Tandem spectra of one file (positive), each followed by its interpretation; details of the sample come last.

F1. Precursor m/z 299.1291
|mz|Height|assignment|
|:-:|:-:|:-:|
|194.0921|6||
|194.0825|9||
|191.9028|5||
|111.9408|5||
|111.9332|5||
|105.0442|26|C6H5N2+|
|99.9087|5||
|99.8996|13||
|95.0502|16||
|91.0415|10||
|77.0778|3||
|77.0638|7||
|77.0492|19||
|77.0386|100|C6H5+ phenyl|
Annotation?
Best structure, with high confidence: Triphenyltetrazolium, c1ccc(-c2nn(-c3ccccc3)[n+](-c3ccccc3)n2)cc1 (C19H15N4, [M]+). A better scan would help confirm this. Observed at 742 s.
Possible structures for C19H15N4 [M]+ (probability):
0.93 Triphenyltetrazolium, c1ccc(-c2nn(-c3ccccc3)[n+](-c3ccccc3)n2)cc1
0.07 not listed

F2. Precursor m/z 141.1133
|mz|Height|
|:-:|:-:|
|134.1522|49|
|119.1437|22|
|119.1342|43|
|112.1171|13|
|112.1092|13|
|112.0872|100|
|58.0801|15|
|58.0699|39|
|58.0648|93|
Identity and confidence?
[M+H]+ of C6H12N4; best candidate, uncertain: Methenamine, C1N2CN3CN1CN(C2)C3. Some main peaks are unassigned, so the spectrum may be mixed. Observed at 779 s.

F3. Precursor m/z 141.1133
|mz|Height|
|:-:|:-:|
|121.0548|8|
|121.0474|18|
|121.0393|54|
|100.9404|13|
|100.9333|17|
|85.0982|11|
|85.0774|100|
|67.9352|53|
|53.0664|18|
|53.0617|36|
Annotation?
The ion is C6H13N4+. Some main peaks are unassigned, so the spectrum may be mixed. Observed at 817 s.

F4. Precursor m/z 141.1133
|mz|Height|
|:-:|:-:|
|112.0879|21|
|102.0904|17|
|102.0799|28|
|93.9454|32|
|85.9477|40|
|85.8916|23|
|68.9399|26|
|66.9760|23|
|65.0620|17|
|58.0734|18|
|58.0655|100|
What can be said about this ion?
[M+H]+ of C6H12N4; best candidate, uncertain: Methenamine, C1N2CN3CN1CN(C2)C3. Some main peaks are unassigned, so the spectrum may be mixed. Observed at 814 s.

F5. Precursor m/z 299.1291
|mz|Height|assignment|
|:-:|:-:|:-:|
|299.1278|7|precursor|
|272.8369|9||
|272.8196|20||
|235.7299|7||
|194.8699|7||
|194.0856|11||
|167.0752|8||
|163.1004|6||
|140.8723|5||
|95.0497|22||
|77.0764|4||
|77.0390|100|C6H5+|
|67.0550|10|C5H7+|
|50.0138|7||
Which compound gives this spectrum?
Best ion formula, uncertain: C19H15N4+. Observed at 771 s.

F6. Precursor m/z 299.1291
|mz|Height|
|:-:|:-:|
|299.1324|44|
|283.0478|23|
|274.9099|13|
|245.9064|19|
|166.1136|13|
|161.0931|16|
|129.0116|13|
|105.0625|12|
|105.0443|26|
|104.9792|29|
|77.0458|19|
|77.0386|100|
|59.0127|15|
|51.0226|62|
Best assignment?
Best ion formula, uncertain: C19H15N4+. Observed at 763 s.

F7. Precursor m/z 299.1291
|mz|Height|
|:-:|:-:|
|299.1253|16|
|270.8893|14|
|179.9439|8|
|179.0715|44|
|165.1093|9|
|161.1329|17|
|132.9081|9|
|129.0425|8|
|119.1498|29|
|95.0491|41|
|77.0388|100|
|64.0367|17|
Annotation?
The ion is C19H15N4+. A better scan would help confirm this. Observed at 754 s.

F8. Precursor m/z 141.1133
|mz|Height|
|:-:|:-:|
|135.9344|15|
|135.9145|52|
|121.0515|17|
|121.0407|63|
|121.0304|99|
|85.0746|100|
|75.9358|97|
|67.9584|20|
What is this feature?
The ion is C6H13N4+. Some main peaks are unassigned, so the spectrum may be mixed. Observed at 804 s.

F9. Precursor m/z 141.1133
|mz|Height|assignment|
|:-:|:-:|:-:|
|141.1161|20||
|93.9457|59||
|90.1085|14||
|90.0942|26||
|85.0853|14||
|85.0760|100|C4H9N2+|
|83.0623|23||
|63.0914|20||
|58.0885|16||
|58.0656|85|C3H8N+|
Annotation?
[M+H]+ of C6H12N4; best candidate, uncertain: Methenamine, C1N2CN3CN1CN(C2)C3. Observed at 749 s.
Possible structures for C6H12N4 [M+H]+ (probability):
0.56 Methenamine, C1N2CN3CN1CN(C2)C3
0.06 1,3,4,6-tetramethyl-1,2,4,5-tetrazine, CC1=NN(C)C(C)=NN1C
0.03 CN1C(=N)NC2CNC1C2 (in silico)
0.35 not listed

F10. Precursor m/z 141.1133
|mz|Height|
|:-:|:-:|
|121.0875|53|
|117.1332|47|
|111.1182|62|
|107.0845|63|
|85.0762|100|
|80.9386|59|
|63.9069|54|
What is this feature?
[M+H]+ of C6H12N4; best candidate, uncertain: Methenamine, C1N2CN3CN1CN(C2)C3. Some main peaks are unassigned, so the spectrum may be mixed. Observed at 742 s.

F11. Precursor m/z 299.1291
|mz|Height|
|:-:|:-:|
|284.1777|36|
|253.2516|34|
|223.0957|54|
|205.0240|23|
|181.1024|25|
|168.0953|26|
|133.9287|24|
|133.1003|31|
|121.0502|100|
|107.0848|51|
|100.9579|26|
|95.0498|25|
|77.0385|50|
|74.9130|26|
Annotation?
Best structure, with high confidence: Triphenyltetrazolium, c1ccc(-c2nn(-c3ccccc3)[n+](-c3ccccc3)n2)cc1 (C19H15N4, [M]+). Observed at 739 s.

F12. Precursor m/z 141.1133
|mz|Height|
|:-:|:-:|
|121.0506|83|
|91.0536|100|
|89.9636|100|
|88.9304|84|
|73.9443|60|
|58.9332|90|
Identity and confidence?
Best ion formula, uncertain: C6H13N4+. Some main peaks are unassigned, so the spectrum may be mixed. Observed at 751 s.

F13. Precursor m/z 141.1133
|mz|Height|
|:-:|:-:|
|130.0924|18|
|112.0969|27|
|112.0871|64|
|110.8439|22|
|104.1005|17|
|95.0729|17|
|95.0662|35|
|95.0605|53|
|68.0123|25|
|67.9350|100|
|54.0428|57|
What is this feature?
Likely formula C6H12N4 ([M+H]+, ion C6H13N4+). Some main peaks are unassigned, so the spectrum may be mixed. Observed at 740 s.

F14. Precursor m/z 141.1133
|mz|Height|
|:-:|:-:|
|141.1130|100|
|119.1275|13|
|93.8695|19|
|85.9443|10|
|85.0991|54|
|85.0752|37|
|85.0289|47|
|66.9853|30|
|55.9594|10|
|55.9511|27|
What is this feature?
Best ion formula, uncertain: C6H13N4+. Some main peaks are unassigned, so the spectrum may be mixed. Observed at 793 s.

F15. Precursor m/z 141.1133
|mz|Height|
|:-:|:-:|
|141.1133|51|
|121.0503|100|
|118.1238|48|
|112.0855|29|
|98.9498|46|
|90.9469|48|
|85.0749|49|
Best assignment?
The ion is C6H13N4+. A better scan would help confirm this. Some main peaks are unassigned, so the spectrum may be mixed. Observed at 765 s.

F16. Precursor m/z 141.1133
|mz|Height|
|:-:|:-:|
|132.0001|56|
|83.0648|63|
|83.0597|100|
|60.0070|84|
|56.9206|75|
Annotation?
Likely formula C6H12N4 ([M+H]+, ion C6H13N4+). Some main peaks are unassigned, so the spectrum may be mixed. Observed at 747 s.

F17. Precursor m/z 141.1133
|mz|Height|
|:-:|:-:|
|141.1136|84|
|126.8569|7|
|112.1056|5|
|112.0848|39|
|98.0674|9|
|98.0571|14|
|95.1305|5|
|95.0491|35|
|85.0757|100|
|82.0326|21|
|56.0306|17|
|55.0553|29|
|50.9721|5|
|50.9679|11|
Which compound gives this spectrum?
The ion is C6H13N4+. A better scan would help confirm this. Observed at 768 s.

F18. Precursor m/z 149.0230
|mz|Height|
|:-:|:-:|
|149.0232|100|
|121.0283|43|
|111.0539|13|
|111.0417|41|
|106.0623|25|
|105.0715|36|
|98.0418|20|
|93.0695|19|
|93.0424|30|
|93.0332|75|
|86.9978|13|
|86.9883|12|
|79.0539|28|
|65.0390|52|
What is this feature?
The ion is C8H5O3+. Observed at 817 s.

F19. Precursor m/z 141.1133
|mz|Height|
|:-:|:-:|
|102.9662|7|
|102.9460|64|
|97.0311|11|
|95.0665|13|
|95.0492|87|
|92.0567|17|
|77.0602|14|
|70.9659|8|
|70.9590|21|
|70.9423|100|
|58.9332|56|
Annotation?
Best ion formula, uncertain: C6H13N4+. A better scan would help confirm this. Some main peaks are unassigned, so the spectrum may be mixed. Observed at 776 s.

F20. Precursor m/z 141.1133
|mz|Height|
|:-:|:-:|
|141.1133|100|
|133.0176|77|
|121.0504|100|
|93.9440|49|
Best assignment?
Likely formula C6H12N4 ([M+H]+, ion C6H13N4+). Some main peaks are unassigned, so the spectrum may be mixed. Observed at 754 s.

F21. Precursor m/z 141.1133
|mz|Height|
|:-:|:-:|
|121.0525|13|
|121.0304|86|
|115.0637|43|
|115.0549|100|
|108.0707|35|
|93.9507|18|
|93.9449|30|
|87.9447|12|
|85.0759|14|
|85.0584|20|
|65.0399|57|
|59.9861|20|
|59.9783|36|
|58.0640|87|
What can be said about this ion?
Likely formula C6H12N4 ([M+H]+, ion C6H13N4+). Some main peaks are unassigned, so the spectrum may be mixed. Observed at 806 s.

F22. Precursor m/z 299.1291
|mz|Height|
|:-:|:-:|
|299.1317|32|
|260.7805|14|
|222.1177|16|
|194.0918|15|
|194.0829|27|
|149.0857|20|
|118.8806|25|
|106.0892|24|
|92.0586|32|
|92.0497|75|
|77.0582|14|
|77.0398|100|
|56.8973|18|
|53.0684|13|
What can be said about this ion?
Best ion formula, uncertain: C19H15N4+. Observed at 752 s.

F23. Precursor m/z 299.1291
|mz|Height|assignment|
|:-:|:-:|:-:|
|299.1281|39|precursor|
|283.0559|25||
|271.1916|14||
|271.1700|43||
|233.8703|11||
|224.9977|15||
|216.8593|15||
|194.0867|16||
|105.0559|14||
|105.0447|61|C6H5N2+|
|77.0448|21||
|77.0383|100|C6H5+|
|76.8780|11||
|51.0232|39|C4H3+|
Identity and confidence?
Best ion formula, uncertain: C19H15N4+. Likely class: Azoles. Observed at 815 s.

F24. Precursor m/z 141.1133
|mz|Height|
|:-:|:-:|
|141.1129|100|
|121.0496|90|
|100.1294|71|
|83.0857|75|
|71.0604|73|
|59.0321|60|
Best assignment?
Best ion formula, uncertain: C6H13N4+. Observed at 757 s.

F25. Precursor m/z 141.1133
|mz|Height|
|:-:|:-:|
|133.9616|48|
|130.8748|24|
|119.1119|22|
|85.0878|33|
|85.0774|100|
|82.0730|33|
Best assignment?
The ion is C6H13N4+. A better scan would help confirm this. Observed at 773 s.

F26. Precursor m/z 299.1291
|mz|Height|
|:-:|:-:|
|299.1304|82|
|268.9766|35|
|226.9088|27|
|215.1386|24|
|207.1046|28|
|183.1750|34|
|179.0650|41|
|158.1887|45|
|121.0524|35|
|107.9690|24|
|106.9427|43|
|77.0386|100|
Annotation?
Best ion formula, uncertain: C19H15N4+. Some main peaks are unassigned, so the spectrum may be mixed. Observed at 737 s.

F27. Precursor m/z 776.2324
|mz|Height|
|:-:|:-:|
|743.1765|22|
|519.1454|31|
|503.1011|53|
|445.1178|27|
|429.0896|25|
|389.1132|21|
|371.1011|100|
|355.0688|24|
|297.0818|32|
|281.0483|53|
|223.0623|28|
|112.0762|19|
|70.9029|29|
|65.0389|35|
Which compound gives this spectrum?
Formula: undetermined. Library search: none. Observed at 782 s.

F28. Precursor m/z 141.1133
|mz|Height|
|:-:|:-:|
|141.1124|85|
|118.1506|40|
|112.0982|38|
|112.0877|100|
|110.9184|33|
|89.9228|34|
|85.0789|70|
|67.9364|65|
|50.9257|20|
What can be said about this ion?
[M+H]+ of C6H12N4; best candidate, uncertain: Methenamine, C1N2CN3CN1CN(C2)C3. Observed at 811 s.

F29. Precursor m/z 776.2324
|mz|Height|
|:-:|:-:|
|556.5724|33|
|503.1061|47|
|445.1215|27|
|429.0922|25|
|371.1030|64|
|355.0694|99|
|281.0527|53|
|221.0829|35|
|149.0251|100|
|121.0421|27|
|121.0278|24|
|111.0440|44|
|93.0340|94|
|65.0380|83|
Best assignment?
Formula: undetermined. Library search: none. Observed at 784 s.

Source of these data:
Source: Bacillus subtilis
Mass spectrometer: 6545 Q-TOF LC/MS
Preparation in this study: Culture extracts analysed by LC-MS/MS on an Agilent 6545 Q-TOF.
Run details: strain: NCIB 3610
Dataset: Bacillus subtilis 3610 TTC induction preliminary results v1
MassIVE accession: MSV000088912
